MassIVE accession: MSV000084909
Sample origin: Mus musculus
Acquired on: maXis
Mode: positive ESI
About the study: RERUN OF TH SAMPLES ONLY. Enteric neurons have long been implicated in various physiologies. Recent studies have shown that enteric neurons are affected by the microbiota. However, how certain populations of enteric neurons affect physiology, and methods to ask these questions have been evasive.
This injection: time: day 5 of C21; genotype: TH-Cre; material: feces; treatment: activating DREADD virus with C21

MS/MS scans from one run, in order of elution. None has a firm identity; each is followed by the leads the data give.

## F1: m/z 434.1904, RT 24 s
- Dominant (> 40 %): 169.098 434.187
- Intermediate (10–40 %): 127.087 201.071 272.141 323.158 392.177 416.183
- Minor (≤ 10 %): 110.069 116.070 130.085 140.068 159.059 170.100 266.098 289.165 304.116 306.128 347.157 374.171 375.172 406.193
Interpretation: Ion C17H32N5O4S2+, likely [M+H]+ of C17H31N5O4S2; structure open. A better scan would help confirm this. (p = 0.80).
Fragment ions: 127.087 C6H11N2O+; 140.068 C5H8N4O+•; 159.059 C6H11N2OS+; 169.098 C8H13N2O2+; 266.098 C9H20N3O2S2+; 304.116 C12H22N3O2S2+; 306.128 C15H20N3O2S+; 347.157 C14H27N4O2S2+ loss of C3H5NO2; 392.177 C15H30N5O3S2+ loss of C2H2O; 406.193 C16H32N5O3S2+ loss of CO; 434.187 C17H32N5O4S2+ (precursor)

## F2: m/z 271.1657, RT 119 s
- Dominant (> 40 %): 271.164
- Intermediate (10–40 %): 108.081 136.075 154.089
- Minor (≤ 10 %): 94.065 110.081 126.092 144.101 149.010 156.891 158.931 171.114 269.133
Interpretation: Best ion formula, uncertain: C13H23N2O4+. A better scan would help confirm this.

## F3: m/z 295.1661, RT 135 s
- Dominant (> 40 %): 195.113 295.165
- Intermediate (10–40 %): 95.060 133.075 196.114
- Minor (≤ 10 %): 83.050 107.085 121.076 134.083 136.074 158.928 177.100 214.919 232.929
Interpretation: Best ion formula, uncertain: C15H23N2O4+. (p = 0.61).
Fragment ions: 95.060 C5H7N2+; 107.085 C8H11+; 121.076 C7H9N2+; 133.075 C8H9N2+; 195.113 C10H15N2O2+; 295.165 C15H23N2O4+ (precursor)

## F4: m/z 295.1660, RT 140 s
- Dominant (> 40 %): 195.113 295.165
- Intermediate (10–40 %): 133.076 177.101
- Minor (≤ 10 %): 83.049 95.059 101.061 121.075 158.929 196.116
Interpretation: Best ion formula, uncertain: C15H23N2O4+. (p = 0.61).
Fragment ions: 101.061 C5H9O2+; 133.076 C8H9N2+; 195.113 C10H15N2O2+; 295.165 C15H23N2O4+ (precursor)

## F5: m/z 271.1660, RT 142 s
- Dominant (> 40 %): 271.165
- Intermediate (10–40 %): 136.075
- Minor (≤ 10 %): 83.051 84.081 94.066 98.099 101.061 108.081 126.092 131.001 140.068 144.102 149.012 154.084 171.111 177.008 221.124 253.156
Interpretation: Neutral losses: H2O to 253.156. Low-mass fragments fit 126.092 C7H12NO+, 108.081 C7H10N+, 101.061 C5H9O2+, 84.081 C5H10N+.

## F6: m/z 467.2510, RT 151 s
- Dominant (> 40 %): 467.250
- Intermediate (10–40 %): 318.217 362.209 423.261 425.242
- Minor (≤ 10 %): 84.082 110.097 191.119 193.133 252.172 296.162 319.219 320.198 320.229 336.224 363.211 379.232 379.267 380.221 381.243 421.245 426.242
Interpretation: Best ion formula, uncertain: C22H35N4O7+. (p = 0.58).
Chance of each structure for C22H34N4O7 [M+H]+: CC(=O)NC(CCCCN=c1ccn(CCCCC(NC(C)=O)C(=O)O)c(C)c1O)C(=O)O: 23%; something else: 77%
Fragment ions: 84.082 C5H10N+; 110.097 C7H12N+; 193.133 C11H17N2O+; 252.172 C13H22N3O2+; 296.162 C16H24O5+•; 318.217 C18H28N3O2+; 320.198 C17H26N3O3+; 379.232 C19H31N4O4+ loss of C3H4O3; 421.245 C21H33N4O5+ loss of CH2O2; 423.261 C21H35N4O5+ loss of CO2; 467.250 C22H35N4O7+ (precursor)

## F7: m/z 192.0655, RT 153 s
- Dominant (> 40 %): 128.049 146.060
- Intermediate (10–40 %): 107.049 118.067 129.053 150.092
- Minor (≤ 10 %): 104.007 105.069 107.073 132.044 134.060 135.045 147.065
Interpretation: [M+H]+ of C10H9NO3, probably (2-oxo-2,3-dihydro-1H-indol-3-yl)acetic acid, O=C(O)CC1C(O)=Nc2ccccc21. (p = 0.86).
Chance of each structure for C10H9NO3 [M+H]+: (2-oxo-2,3-dihydro-1H-indol-3-yl)acetic acid, O=C(O)CC1C(O)=Nc2ccccc21: 86%; something else: 14%
Fragment ions: 107.049 C7H7O+ loss of C3H3NO2; 128.049 C9H6N+ loss of CH2O2 + H2O; 132.044 C8H6NO+ (*C1C(O)=Nc2ccccc21); 134.060 C8H8NO+ (*C1C(O)=Nc2ccccc21); 135.045 C8H7O2+ loss of C2H3NO; 146.060 C9H8NO+ loss of CH2O2

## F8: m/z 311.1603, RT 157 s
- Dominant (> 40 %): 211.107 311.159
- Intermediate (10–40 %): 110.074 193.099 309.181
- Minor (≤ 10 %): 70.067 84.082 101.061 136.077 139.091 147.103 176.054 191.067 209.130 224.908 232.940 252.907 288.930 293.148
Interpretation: Best ion formula, uncertain: C15H23N2O5+.

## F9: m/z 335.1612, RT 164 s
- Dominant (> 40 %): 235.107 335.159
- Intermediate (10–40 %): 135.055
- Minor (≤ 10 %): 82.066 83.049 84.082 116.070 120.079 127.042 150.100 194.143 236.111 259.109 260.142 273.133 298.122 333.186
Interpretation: Candidate ion formulas, none certain: C17H23N2O5+, score 0.59. Under C17H23N2O5+: assigned ions: 235.107 C12H15N2O3+, 135.055 C7H7N2O+, 116.070 C5H10NO2+, 84.082 C5H10N+.

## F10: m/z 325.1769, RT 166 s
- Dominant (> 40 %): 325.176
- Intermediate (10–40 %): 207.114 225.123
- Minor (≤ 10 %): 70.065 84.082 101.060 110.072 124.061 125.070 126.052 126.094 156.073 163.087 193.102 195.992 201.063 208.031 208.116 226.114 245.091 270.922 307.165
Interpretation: Ion C16H25N2O5+, likely [M+H]+ of C16H24N2O5; structure open. A better scan would help confirm this. (p = 0.73).
Fragment ions: 70.065 C4H8N+; 101.060 C5H9O2+; 124.061 C3H10NO4+; 163.087 C9H11N2O+; 193.102 C15H13+; 207.114 C11H15N2O2+; 225.123 C11H17N2O3+; 245.091 C13H13N2O3+ loss of C3H12O2; 307.165 C16H23N2O4+ loss of H2O; 325.176 C16H25N2O5+ (precursor)

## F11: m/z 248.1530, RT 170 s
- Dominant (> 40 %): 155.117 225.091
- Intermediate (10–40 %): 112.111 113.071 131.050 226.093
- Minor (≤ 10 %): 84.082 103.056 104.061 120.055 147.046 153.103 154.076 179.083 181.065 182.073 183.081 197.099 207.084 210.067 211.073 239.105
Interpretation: Low-mass fragments fit 153.103 C8H13N2O+, 113.071 C5H9N2O+.

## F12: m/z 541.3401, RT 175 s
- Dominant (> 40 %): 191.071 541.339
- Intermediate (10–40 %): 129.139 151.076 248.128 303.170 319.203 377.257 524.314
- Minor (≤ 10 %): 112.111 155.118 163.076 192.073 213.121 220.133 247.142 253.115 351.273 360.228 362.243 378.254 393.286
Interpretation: Ion C30H45N4O5+, likely [M+H]+ of C30H44N4O5; structure open. (p = 0.86).
Fragment ions: 112.111 C7H14N+; 129.139 C7H17N2+; 151.076 C9H11O2+; 155.118 C8H15N2O+; 163.076 C10H11O2+; 191.071 C11H11O3+; 220.133 C13H18NO2+; 248.128 C14H18NO3+; 303.170 C17H23N2O3+; 319.203 C18H27N2O3+; 360.228 C20H30N3O3+; 362.243 C20H32N3O3+; 378.254 C24H32N3O+; 393.286 C21H37N4O3+; 524.314 C30H42N3O5+ loss of NH3; 541.339 C30H45N4O5+ (precursor)

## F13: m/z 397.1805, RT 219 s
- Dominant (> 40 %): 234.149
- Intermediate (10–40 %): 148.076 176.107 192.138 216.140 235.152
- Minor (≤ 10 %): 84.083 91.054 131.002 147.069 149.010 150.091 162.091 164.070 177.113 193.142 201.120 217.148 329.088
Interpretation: Best ion formula, uncertain: C19H29N2O5S+. (p = 0.56).
Fragment ions: 148.076 C9H10NO+; 176.107 C11H14NO+; 192.138 C12H18NO+; 234.149 C14H20NO2+

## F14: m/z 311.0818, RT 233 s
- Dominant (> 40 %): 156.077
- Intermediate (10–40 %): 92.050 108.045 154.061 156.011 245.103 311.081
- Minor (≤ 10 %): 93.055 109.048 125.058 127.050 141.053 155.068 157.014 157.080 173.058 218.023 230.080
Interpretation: [M+H]+ of C12H14N4O4S, probably Sulfadimethoxine, COc1cc(NS(=O)(=O)c2ccc(N)cc2)nc(OC)n1. (p = 0.79).
Chance of each structure for C12H14N4O4S [M+H]+: Sulfadimethoxine, COc1cc(NS(=O)(=O)c2ccc(N)cc2)nc(OC)n1: 79%; sulphamoprine, COc1cc(OC)nc(NS(=O)(=O)c2ccc(N)cc2)n1: 9%; Sulfadoxine, COc1ncnc(NS(=O)(=O)c2ccc(N)cc2)c1OC: 5%; something else: 7%
Fragment ions: 92.050 C6H6N+ (*c1ccc(N)cc1); 108.045 C6H6NO+; 127.050 C5H7N2O2+; 154.061 C6H8N3O2+ (*Nc1cc(OC)nc(OC)n1); 156.011 C6H6NO2S+ (*S(=O)(=O)c1ccc(N)cc1); 156.077 C6H10N3O2+ (*Nc1cc(OC)nc(OC)n1); 218.023 C6H8N3O4S+ (*S(=O)(=O)Nc1cc(OC)nc(OC)n1); 245.103 C12H13N4O2+ loss of H2O2S; 311.081 C12H15N4O4S+ (precursor)

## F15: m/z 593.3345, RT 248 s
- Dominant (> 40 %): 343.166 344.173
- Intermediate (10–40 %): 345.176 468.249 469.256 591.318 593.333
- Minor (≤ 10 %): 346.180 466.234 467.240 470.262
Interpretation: Ion C33H45N4O6+, likely [M+H]+ of C33H44N4O6; structure open. (p = 0.88).
Chance of each structure for C33H44N4O6 [M+H]+: CCC1=C(C)C(=O)NC1CC1=NC(=Cc2[nH]c(CC3NC(=O)C(CC)C3C)c(C)c2CCC(=O)O)C(CCC(=O)O)=C1C (in silico): 12%; CCC=C(C)C(Cc1[nH]c(C=C2N=C(CC3NC(=O)C(C)=C3CC)C(C)=C2CCC(=O)O)c(CCC(=O)O)c1C)NC=O: 4%; something else: 84%
Fragment ions: 343.166 C19H23N2O4+; 344.173 C19H24N2O4+•; 466.234 C26H32N3O5+; 468.249 C26H34N3O5+; 469.256 C26H35N3O5+•; 593.333 C33H45N4O6+ (precursor)

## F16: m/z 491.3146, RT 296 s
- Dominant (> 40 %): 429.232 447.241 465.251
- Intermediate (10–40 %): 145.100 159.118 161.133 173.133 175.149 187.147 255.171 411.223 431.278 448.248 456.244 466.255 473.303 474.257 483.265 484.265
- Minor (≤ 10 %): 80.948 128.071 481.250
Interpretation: Neutral losses: H2O to 473.303. Low-mass fragments fit 173.133 C13H17+, 161.133 C12H17+, 159.118 C12H15+, 128.071 C6H10NO2+.

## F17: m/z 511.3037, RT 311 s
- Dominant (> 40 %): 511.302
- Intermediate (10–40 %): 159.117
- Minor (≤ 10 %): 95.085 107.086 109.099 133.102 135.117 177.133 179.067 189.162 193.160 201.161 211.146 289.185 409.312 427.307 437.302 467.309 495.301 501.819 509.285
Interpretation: Best ion formula, uncertain: C29H44NaO6+. (p = 0.77).
Fragment ions: 95.085 C7H11+; 107.086 C8H11+; 135.117 C10H15+; 159.117 C12H15+; 409.312 C28H41O2+; 437.302 C27H42NaO3+ loss of C2H2O3; 511.302 C29H44NaO6+ (precursor)

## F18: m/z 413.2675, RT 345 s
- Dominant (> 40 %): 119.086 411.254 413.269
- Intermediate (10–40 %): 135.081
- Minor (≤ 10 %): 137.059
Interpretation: Tentatively 7alpha-hydroxy-3-oxo-5beta-cholan-24-oate, CC(CCC(=O)O)C1CCC2C3C(O)CC4CC(=O)CCC4(C)C3CCC12C or a related isomer (C24H38O4, [M+Na]+). A better scan would help confirm this. (p = 0.53).
Chance of each structure for C24H38O4 [M+Na]+: 7alpha-hydroxy-3-oxo-5beta-cholan-24-oate, CC(CCC(=O)O)C1CCC2C3C(O)CC4CC(=O)CCC4(C)C3CCC12C: 19%; CC(CCC(=O)O)C1CCC2C3CC(=O)C4CC(O)CCC4(C)C3CCC12C: 12%; Apocholic acid, CC(CCC(=O)O)C1CCC2=C3CCC4CC(O)CCC4(C)C3CC(O)C21C: 10%; 3beta-Hydroxy-11-oxo-5beta-cholan-24-oic Acid, CC(CCC(=O)O)C1CCC2C3CCC4CC(O)CCC4(C)C3C(=O)CC12C: 5%; something else: 54%
Fragment ions: 119.086 C9H11+; 135.081 C9H11O+; 137.059 C8H9O2+; 413.269 C24H38NaO4+ (precursor)

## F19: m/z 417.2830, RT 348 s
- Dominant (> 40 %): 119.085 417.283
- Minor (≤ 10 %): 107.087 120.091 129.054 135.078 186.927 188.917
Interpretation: Low-mass fragments fit 119.085 C9H11+. Candidate ion formulas, none certain: C20H42NaO7+, score 0.23.

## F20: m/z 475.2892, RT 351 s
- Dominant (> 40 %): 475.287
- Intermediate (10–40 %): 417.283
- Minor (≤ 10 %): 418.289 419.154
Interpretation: [M+Na]+ of C22H44O9; best candidate, uncertain: CCCCCCCCOCCOCCOCCOCCOCCOCCOCC(=O)O. A better scan would help confirm this. (p = 0.57).
Chance of each structure for C22H44O9 [M+Na]+: CCCCCCCCOCCOCCOCCOCCOCCOCCOCC(=O)O: 57%; something else: 43%
Fragment ions: 417.283 C20H42NaO7+ loss of C2H2O2; 475.287 C22H44NaO9+ (precursor)

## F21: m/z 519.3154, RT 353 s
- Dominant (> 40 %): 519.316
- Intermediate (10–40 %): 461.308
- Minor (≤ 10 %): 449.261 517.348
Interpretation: Best ion formula, uncertain: C24H48NaO10+. (p = 0.84).
Fragment ions: 461.308 C22H46NaO8+ loss of C2H2O2; 519.316 C24H48NaO10+ (precursor)

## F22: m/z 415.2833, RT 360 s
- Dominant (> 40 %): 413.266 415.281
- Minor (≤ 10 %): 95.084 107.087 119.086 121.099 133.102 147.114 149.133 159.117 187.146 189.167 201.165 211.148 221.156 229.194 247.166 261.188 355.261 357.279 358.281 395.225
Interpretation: Composition C24H40NaO4+; not identified further.
